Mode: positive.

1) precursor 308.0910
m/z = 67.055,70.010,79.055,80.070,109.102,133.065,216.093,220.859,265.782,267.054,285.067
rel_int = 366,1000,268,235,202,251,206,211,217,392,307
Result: Fragments with one fitting formula: 109.102 C8H13+, 79.055 C6H7+, 67.055 C5H7+. No confident formula. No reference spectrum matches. RT = 4.7 min

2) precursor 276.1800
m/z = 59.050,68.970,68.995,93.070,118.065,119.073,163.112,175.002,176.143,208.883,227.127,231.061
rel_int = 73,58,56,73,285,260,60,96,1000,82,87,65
ion = C3H7O+,-,-,C7H9+,C8H8N+,-,C11H15O+,-,C12H18N+,-,C12H19O4+ loss of CH7NO,-
Result: Best ion formula, uncertain: C13H26NO5+. This scan alone may not settle the call. Estimated probability 0.86. RT = 4.8 min

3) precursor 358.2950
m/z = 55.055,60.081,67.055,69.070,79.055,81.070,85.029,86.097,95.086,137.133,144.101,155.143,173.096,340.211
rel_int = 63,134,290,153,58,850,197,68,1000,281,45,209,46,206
ion = C4H7+,C3H10N+,C5H7+,C5H9+,C6H7+,C6H9+,C4H5O2+,C5H12N+,C7H11+,C10H17+,C7H14NO2+,C10H19O+,C12H13O+,-
Result: Best ion formula, uncertain: C20H40NO4+. Estimated probability 0.81. RT = 4.8 min

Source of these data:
Species: Papio
Mass spectrometer: Q Exactive
Preparation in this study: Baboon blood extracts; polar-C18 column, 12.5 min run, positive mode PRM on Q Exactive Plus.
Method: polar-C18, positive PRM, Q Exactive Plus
Material: blood
Study: Massive UTEP BB Pos PRM 04192019
